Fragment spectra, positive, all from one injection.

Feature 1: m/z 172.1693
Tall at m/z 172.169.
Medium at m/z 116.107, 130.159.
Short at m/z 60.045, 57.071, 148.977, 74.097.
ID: Likely N,N-Dibutylacetamide, CCCCN(CCCC)C(C)=O (C10H21NO, [M+H]+). Elutes at 8.0 min.
Annotated peaks: 172.169 precursor; 130.159 C8H20N+ (C2H2O lost); 116.107 C6H14NO+ (C4H8 lost); 74.097 C4H12N+ (C6H10O lost); 60.045 C2H6NO+; 57.071 C4H9+
Ranked candidates for C10H21NO [M+H]+: N,N-Dibutylacetamide, CCCCN(CCCC)C(C)=O 0.71; other 0.29

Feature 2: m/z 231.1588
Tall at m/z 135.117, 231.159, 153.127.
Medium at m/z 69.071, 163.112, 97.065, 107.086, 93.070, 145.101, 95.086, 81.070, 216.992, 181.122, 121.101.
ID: Tentatively 11-methoxy-11-oxoundecanoic acid, COC(=O)CCCCCCCCCC(=O)O or a related isomer (C12H22O4, [M+H]+). Elutes at 8.6 min.
Annotated peaks: 231.159 precursor; 181.122 C11H17O2+ (CH6O2 lost); 163.112 C11H15O+ (CH8O3 lost); 153.127 C10H17O+ (C2H6O3 lost); 145.101 C11H13+ (CH10O4 lost); 135.117 C10H15+ (C2H8O4 lost); 121.101 C9H13+; 107.086 C8H11+; 97.065 C6H9O+; 95.086 C7H11+; 93.070 C7H9+; 81.070 C6H9+; 69.071 C5H9+
Ranked candidates for C12H22O4 [M+H]+: 11-methoxy-11-oxoundecanoic acid, COC(=O)CCCCCCCCCC(=O)O 0.11; Dodecanedioic acid, O=C(O)CCCCCCCCCCC(=O)O 0.11; other 0.78

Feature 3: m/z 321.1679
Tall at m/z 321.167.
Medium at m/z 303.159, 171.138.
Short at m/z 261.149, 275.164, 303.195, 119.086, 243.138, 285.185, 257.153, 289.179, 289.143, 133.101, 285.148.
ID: Precursor loses H2O to 303.159, CH4O to 289.143, CH2O2 to 275.164, CH2O2 + H2O to 257.153. By mass alone: 133.101 C10H13+, 119.086 C9H11+. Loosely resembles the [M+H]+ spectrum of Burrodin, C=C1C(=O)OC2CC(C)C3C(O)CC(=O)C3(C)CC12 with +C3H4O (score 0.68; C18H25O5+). Elutes at 8.3 min.

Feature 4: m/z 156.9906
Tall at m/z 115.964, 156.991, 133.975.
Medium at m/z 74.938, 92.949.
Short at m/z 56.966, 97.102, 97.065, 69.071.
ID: Reads as inorganic or metal-containing ion. Elutes at 8.5 min.

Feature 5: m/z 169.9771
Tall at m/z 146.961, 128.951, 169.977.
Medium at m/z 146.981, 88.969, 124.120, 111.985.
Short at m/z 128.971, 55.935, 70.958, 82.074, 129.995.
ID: Reads as inorganic or metal-containing ion. Elutes at 8.2 min.

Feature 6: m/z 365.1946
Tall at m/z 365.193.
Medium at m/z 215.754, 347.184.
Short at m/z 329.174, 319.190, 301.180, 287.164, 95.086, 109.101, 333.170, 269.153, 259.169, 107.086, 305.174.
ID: Precursor loses CH4O to 333.170, 2 H2O to 329.174, CH2O2 to 319.190, CH2O2 + H2O to 301.180. By mass alone: 109.101 C8H13+, 107.086 C8H11+, 95.086 C7H11+. Elutes at 8.4 min.

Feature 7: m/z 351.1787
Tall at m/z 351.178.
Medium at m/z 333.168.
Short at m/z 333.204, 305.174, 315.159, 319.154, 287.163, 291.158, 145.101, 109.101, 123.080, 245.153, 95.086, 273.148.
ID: Precursor loses H2O to 333.168, CH4O to 319.154, 2 H2O to 315.159, CH2O2 to 305.174. By mass alone: 145.101 C11H13+, 123.080 C8H11O+, 109.101 C8H13+, 95.086 C7H11+. Elutes at 8.0 min.

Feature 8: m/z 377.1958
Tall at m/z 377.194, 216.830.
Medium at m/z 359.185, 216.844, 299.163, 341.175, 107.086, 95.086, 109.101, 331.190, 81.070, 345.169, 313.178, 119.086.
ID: Precursor loses H2O to 359.185, CH4O to 345.169, 2 H2O to 341.175. By mass alone: 119.086 C9H11+, 109.101 C8H13+, 107.086 C8H11+, 95.086 C7H11+, 81.070 C6H9+. Elutes at 8.4 min.

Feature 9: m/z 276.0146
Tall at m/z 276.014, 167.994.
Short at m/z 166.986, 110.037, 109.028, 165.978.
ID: Best ion formula, uncertain: C13H10NO2S2+. Elutes at 8.2 min.
Annotated peaks: 276.014 precursor; 167.994 C7H6NS2+; 166.986 C7H5NS2+•; 165.978 C7H4NS2+; 109.028 C6H5O2+
Ranked candidates for C13H9NO2S2 [M+H]+: 2-(1,3-benzothiazol-2-ylsulfanyl)benzene-1,4-diol, Oc1ccc(O)c(Sc2nc3ccccc3s2)c1 0.25; other 0.75

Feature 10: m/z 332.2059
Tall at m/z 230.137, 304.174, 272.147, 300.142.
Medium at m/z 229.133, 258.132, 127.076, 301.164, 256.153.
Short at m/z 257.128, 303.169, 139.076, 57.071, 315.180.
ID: Best ion formula, uncertain: C16H30NO6+. This scan alone may not settle the call. Elutes at 8.2 min.

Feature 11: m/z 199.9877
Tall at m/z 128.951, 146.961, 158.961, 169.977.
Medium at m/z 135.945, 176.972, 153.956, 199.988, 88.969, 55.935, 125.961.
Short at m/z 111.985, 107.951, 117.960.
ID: Reads as inorganic or metal-containing ion. Elutes at 8.2 min.

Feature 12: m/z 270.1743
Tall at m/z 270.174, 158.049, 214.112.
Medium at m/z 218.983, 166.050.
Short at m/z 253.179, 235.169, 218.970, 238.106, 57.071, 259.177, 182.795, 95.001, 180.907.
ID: C12H24N5S+; most likely C12H23N5S as [M+H]+. No structure assigned. This scan alone may not settle the call. Elutes at 8.6 min.
Annotated peaks: 270.174 precursor; 214.112 C8H16N5S+ (C4H8 lost); 57.071 C4H9+
Ranked candidates for C12H23N5S [M+H]+: CSc1nc(NCC(C)C)nc(NCC(C)C)n1 0.05; CSc1nc(NC(C)(C)C)nc(NC(C)(C)C)n1 0.05; other 0.90

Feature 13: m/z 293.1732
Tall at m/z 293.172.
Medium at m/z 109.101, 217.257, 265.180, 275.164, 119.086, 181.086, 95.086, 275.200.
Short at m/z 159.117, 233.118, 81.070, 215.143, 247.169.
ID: Precursor loses H2O to 275.164, CO to 265.180, CH2O2 to 247.169. By mass alone: 159.117 C12H15+, 119.086 C9H11+, 109.101 C8H13+, 95.086 C7H11+, 81.070 C6H9+. Elutes at 8.5 min.

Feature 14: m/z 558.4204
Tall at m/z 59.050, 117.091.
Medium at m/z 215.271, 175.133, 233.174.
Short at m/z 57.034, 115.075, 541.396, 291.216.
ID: Likely PPG (9), CC(O)COC(C)COC(C)COC(C)COC(C)COC(C)COC(C)COC(C)COC(C)CO (C27H56O10, [M+NH4]+). Likely class: Organooxygen compounds. Elutes at 8.0 min.
Annotated peaks: 541.396 C27H57O10+ (NH3 lost); 233.174 C12H25O4+; 175.133 C9H19O3+; 117.091 C6H13O2+; 115.075 C6H11O2+; 59.050 C3H7O+; 57.034 C3H5O+
Ranked candidates for C27H56O10 [M+NH4]+: PPG (9), CC(O)COC(C)COC(C)COC(C)COC(C)COC(C)COC(C)COC(C)COC(C)CO 0.85; other 0.15

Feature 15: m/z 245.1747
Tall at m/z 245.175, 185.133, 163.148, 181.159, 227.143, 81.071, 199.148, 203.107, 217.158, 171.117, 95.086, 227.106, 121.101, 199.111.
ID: C13H25O4+; most likely C13H24O4 as [M+H]+. No structure assigned. This scan alone may not settle the call. Elutes at 8.6 min.
Annotated peaks: 245.175 precursor; 181.159 C12H21O+ (CH2O2 + H2O lost); 163.148 C12H19+ (CH6O4 lost); 121.101 C9H13+; 95.086 C7H11+; 81.071 C6H9+
Ranked candidates for C13H24O4 [M+H]+: 12-methoxy-12-oxododecanoic acid, COC(=O)CCCCCCCCCCC(=O)O 0.14; Brassylic acid, O=C(O)CCCCCCCCCCCC(=O)O 0.03; other 0.83

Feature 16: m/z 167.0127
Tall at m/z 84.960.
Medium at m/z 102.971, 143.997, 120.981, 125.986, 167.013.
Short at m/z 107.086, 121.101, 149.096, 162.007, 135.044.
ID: Reads as inorganic or metal-containing ion. This scan alone may not settle the call. Elutes at 8.3 min.

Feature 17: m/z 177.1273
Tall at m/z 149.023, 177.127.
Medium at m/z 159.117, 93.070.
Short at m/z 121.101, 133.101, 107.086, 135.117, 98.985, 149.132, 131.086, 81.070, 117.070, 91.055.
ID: Composition C12H17O+; not identified further. This scan alone may not settle the call. Some main peaks are unassigned, so the spectrum may be mixed. Elutes at 8.7 min.

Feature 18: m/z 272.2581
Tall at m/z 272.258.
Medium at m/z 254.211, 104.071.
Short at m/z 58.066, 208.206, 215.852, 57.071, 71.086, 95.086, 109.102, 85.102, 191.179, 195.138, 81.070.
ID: Composition C16H34NO2+; not identified further. Elutes at 8.5 min.

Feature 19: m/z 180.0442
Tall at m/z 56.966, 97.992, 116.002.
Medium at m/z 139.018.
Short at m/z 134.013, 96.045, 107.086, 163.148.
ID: Reads as calcium adduct ion (CaC6H10N3O+). Elutes at 8.6 min.

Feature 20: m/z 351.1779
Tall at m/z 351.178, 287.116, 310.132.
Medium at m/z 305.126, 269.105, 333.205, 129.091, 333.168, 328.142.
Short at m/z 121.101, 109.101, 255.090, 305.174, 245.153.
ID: Best ion formula, uncertain: C17H28NaO6+. Another ion of the same compound would help confirm this. Some main peaks are unassigned, so the spectrum may be mixed. Elutes at 8.6 min.

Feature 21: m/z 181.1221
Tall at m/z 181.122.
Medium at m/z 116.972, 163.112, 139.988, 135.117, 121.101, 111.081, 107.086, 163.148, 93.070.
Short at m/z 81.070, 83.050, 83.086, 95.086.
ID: C11H17O2+; most likely C11H16O2 as [M+H]+. No structure assigned. Elutes at 8.5 min.
Annotated peaks: 181.122 precursor; 163.112 C11H15O+ (H2O lost); 135.117 C10H15+ (CH2O2 lost); 121.101 C9H13+ (C2H4O2 lost); 111.081 C7H11O+ (C4H6O lost); 107.086 C8H11+ (C3H6O2 lost); 95.086 C7H11+ (C4H6O2 lost); 93.070 C7H9+ (C4H8O2 lost); 83.086 C6H11+ (C5H6O2 lost); 83.050 C5H7O+ (C6H10O lost); 81.070 C6H9+
Ranked candidates for C11H16O2 [M+H]+: Dihydroactinidiolide, CC1(C)CCCC2(C)OC(=O)C=C12 0.19; other 0.81

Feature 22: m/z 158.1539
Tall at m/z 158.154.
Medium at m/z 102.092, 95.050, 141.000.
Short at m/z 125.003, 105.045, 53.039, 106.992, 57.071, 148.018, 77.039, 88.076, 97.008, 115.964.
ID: C9H20NO+; most likely C9H19NO as [M+H]+. No structure assigned. Elutes at 7.9 min.

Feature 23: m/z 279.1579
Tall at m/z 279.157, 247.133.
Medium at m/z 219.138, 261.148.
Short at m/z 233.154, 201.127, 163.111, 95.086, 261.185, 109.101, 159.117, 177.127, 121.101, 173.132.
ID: Precursor loses H2O to 261.148, CH4O to 247.133, CH2O2 to 233.154, C2H4O2 to 219.138. Tentative formulas, best first: C16H23O4+ (score 0.82, explains 90%). Under C16H23O4+: fragment formulas: 261.148 C16H21O3+, 247.133 C15H19O3+, 233.154 C15H21O2+, 219.138 C14H19O2+, 201.127 C14H17O+, 177.127 C12H17O+, 173.132 C13H17+, 163.111 C11H15O+, 159.117 C12H15+, 121.101 C9H13+, 109.101 C8H13+, 95.086 C7H11+. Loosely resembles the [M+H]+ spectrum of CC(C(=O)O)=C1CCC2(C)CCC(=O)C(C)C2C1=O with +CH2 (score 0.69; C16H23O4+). Elutes at 8.6 min.

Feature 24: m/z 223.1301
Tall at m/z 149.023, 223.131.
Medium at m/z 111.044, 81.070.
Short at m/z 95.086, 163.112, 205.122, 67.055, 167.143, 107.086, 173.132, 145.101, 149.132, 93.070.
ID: Best ion formula, uncertain: C11H20NaO3+. This scan alone may not settle the call. Some main peaks are unassigned, so the spectrum may be mixed. Elutes at 8.0 min.

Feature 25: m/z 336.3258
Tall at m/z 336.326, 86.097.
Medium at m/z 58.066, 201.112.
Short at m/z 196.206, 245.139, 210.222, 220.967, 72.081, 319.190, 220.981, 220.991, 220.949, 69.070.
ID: Best ion formula, uncertain: C22H42NO+. This scan alone may not settle the call. Elutes at 8.5 min.
Annotated peaks: 336.326 precursor; 210.222 C14H28N+; 196.206 C13H26N+; 86.097 C5H12N+; 72.081 C4H10N+; 69.070 C5H9+; 58.066 C3H8N+

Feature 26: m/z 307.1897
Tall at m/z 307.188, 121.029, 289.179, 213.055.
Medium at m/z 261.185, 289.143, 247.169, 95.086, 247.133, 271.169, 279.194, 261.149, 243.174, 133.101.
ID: Precursor loses H2O to 289.179, 2 H2O to 271.169, CH2O2 to 261.185, C2H4O2 to 247.169. By mass alone: 133.101 C10H13+, 95.086 C7H11+. Elutes at 8.1 min.

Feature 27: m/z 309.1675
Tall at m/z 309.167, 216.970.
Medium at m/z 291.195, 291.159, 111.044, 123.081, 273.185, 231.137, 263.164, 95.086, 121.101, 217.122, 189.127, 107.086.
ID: Precursor loses H2O to 291.159. By mass alone: 123.081 C8H11O+, 121.101 C9H13+, 111.044 C6H7O2+, 107.086 C8H11+, 95.086 C7H11+. Elutes at 7.9 min.

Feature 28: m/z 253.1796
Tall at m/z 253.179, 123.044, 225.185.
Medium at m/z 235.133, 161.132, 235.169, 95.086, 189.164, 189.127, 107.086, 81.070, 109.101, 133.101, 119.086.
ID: C15H25O3+; most likely C15H24O3 as [M+H]+. No structure assigned. Elutes at 8.2 min.
Annotated peaks: 253.179 precursor; 235.169 C15H23O2+ (H2O lost); 225.185 C14H25O2+ (CO lost); 189.164 C14H21+ (CH2O2 + H2O lost); 189.127 C13H17O+ (C2H8O2 lost); 161.132 C12H17+ (C3H8O3 lost); 133.101 C10H13+; 123.044 C7H7O2+; 119.086 C9H11+; 109.101 C8H13+; 107.086 C8H11+; 95.086 C7H11+; 81.070 C6H9+

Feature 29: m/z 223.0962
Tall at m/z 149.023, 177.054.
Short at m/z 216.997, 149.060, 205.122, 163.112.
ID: Tentatively Diethyl phthalate, CCOC(=O)c1ccccc1C(=O)OCC or a related isomer (C12H14O4, [M+H]+). Elutes at 8.5 min.
Annotated peaks: 177.054 C10H9O3+ (C2H6O lost); 149.023 C8H5O3+ (C4H10O lost)
Ranked candidates for C12H14O4 [M+H]+: Diethyl phthalate, CCOC(=O)c1ccccc1C(=O)OCC 0.23; other 0.77

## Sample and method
Source given for the study: environmental samples
Sample metadata: extract: PPL solid-phase extraction; method: laboratory 8; material: algae extract 45% in marine DOM
Project: DOM LC-MS/MS Interlab Comparison 2020 COMPILED Dataset
